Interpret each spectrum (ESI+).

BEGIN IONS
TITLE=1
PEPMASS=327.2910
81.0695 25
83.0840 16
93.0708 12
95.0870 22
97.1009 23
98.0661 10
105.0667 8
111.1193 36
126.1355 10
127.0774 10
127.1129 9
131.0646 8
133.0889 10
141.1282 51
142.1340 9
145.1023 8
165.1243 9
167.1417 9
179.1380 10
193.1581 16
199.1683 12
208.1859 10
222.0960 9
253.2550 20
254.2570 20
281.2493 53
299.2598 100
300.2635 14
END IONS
Mass differences fit C2H4 to 299.2598, C2H6O to 281.2493. Tentative composition C20H39O3+. This scan alone may not settle the call. RT = 390 s

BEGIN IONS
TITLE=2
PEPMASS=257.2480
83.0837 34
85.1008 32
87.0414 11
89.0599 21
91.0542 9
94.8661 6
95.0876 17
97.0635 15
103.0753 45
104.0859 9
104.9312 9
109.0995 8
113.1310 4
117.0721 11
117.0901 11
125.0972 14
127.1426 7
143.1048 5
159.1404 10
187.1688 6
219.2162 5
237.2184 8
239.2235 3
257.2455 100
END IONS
Fragment formulas: 117.0901 C6H13O2+, 103.0753 C5H11O2+, 85.1008 C6H13+. C16H33O2+; most likely C16H32O2 as [M+H]+. No structure assigned. RT = 390 s

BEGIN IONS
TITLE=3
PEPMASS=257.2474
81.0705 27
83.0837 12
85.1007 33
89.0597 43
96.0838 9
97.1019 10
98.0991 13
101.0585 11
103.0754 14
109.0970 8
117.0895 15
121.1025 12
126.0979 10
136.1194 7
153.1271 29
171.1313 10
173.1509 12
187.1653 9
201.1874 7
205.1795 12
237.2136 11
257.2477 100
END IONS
C16H33O2+; most likely C16H32O2 as [M+H]+. No structure assigned. RT = 391 s

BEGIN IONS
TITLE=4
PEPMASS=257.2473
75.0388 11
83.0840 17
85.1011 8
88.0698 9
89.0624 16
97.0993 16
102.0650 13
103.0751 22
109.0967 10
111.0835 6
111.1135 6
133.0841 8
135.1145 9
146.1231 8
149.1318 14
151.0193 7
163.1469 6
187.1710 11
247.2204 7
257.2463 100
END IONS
Assigned ions: 103.0751 C5H11O2+, 85.1011 C6H13+. C16H33O2+; most likely C16H32O2 as [M+H]+. No structure assigned. RT = 392 s

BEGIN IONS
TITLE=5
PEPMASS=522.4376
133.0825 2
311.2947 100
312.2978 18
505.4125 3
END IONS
Composition C28H60NO7+; not identified further. Some main peaks are unassigned, so the spectrum may be mixed. RT = 395 s

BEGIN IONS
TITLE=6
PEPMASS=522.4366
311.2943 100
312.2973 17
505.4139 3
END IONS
Composition C28H60NO7+; not identified further. Some main peaks are unassigned, so the spectrum may be mixed. RT = 396 s

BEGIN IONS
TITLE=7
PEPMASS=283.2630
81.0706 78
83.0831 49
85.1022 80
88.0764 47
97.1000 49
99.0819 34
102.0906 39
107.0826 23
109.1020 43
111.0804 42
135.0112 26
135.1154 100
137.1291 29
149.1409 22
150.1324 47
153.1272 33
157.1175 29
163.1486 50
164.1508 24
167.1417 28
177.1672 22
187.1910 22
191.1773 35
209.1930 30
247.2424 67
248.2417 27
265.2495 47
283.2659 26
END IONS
Mass differences fit 2 H2O to 247.2424. Assigned ions: 247.2424 C18H31+, 167.1417 C11H19O+, 153.1272 C10H17O+, 111.0804 C7H11O+, 97.1000 C7H13+, 81.0706 C6H9+. Composition C18H35O2+; not identified further. Some main peaks are unassigned, so the spectrum may be mixed. RT = 397 s

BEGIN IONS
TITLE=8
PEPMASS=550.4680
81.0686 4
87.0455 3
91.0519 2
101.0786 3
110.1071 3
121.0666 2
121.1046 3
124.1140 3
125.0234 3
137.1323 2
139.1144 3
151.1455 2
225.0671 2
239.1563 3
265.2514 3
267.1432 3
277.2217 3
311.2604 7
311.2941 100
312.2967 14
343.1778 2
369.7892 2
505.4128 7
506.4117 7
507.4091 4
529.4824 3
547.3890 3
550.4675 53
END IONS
Composition C30H64NO7+; not identified further. Some main peaks are unassigned, so the spectrum may be mixed. RT = 397 s

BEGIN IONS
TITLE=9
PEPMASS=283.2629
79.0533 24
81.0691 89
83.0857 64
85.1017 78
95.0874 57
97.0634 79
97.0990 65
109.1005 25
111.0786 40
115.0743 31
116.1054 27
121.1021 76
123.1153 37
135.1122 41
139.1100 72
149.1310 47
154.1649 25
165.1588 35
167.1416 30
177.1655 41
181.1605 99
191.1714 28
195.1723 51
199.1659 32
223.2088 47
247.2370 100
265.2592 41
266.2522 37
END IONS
By mass alone: 85.1017 C6H13+, 83.0857 C6H11+, 81.0691 C6H9+. RT = 398 s

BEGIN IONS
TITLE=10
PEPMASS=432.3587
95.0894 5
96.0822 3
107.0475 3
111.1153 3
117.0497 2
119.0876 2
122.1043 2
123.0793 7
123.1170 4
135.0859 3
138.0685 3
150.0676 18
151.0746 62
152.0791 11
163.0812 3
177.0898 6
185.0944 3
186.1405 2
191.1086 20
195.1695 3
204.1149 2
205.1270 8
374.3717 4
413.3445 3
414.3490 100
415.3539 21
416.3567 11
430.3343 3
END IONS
Mass differences fit H2O to 414.3490. Candidate ion formulas, none certain: C26H46N3O2+ 0.84. Top candidate: [M+H]+ of C26H45N3O2. Assuming C26H46N3O2+: fragment formulas: 414.3490 C26H44N3O+, 177.0898 C11H13O2+, 151.0746 C9H11O2+, 123.1170 C9H15+, 123.0793 C8H11O+. RT = 400 s

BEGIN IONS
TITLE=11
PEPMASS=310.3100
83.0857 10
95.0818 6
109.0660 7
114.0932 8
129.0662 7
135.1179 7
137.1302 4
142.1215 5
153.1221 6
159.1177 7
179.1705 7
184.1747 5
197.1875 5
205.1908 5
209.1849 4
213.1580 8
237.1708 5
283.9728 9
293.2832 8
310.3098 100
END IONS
Mass differences fit NH3 to 293.2832. Main product ions: 293.2832 C20H37O+, 142.1215 C8H16NO+, 83.0857 C6H11+. Tentative composition C20H40NO+. RT = 402 s

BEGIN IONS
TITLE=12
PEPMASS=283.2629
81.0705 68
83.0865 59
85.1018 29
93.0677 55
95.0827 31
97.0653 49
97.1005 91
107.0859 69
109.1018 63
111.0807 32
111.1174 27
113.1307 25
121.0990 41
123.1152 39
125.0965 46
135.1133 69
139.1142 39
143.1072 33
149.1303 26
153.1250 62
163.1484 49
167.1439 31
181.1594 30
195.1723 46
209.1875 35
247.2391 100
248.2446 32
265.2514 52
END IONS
Mass differences fit H2O to 265.2514. Composition C18H35O2+; not identified further. This scan alone may not settle the call. RT = 403 s

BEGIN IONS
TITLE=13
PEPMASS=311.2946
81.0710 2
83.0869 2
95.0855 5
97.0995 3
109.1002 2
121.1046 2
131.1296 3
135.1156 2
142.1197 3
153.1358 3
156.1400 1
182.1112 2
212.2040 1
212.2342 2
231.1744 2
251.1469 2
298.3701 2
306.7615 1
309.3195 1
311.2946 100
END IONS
Fragment formulas: 135.1156 C10H15+, 109.1002 C8H13+, 95.0855 C7H11+. C20H39O2+; most likely C20H38O2 as [M+H]+. No structure assigned. RT = 403 s

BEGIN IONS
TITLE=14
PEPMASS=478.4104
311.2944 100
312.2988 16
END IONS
Composition C26H56NO6+; not identified further. Some main peaks are unassigned, so the spectrum may be mixed. RT = 404 s

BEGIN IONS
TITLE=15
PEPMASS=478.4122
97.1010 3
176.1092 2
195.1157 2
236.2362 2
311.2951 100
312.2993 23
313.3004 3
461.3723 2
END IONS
Composition C26H56NO6+; not identified further. Some main peaks are unassigned, so the spectrum may be mixed. RT = 405 s

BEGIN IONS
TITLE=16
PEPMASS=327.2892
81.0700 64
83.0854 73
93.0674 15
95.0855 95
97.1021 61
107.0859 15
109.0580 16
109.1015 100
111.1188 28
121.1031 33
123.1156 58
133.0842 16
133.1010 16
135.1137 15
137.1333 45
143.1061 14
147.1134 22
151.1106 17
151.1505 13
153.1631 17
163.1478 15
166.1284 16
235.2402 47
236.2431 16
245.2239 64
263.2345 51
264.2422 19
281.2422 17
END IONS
Composition C20H39O3+; not identified further. This scan alone may not settle the call. RT = 408 s

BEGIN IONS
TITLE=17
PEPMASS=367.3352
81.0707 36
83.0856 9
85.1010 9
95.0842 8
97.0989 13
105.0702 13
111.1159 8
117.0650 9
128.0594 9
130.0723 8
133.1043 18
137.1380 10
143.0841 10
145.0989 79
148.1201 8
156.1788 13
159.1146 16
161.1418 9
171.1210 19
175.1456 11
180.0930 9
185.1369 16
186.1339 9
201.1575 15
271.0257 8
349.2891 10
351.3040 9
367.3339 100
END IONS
Fragments: 351.3040 C26H39+, 105.0702 C8H9+, 85.1010 C6H13+. Tentative composition C27H43+. Some main peaks are unassigned, so the spectrum may be mixed. RT = 409 s

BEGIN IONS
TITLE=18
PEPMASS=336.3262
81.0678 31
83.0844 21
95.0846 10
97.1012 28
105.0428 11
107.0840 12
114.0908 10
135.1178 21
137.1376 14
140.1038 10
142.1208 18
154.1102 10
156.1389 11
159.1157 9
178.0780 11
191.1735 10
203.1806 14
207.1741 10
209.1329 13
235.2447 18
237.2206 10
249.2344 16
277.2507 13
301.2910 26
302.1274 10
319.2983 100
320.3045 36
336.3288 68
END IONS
Mass differences fit NH3 to 319.2983. By mass alone: 97.1012 C7H13+, 95.0846 C7H11+. RT = 410 s

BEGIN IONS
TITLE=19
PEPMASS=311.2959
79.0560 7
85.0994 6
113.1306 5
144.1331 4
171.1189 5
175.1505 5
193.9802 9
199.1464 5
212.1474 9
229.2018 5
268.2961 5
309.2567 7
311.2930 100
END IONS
Tentative composition C20H39O2+. This scan alone may not settle the call. RT = 422 s

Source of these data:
Source: Homo sapiens
Mass spectrometer: maXis
Run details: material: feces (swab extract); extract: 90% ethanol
Title: AMG 500 09202016
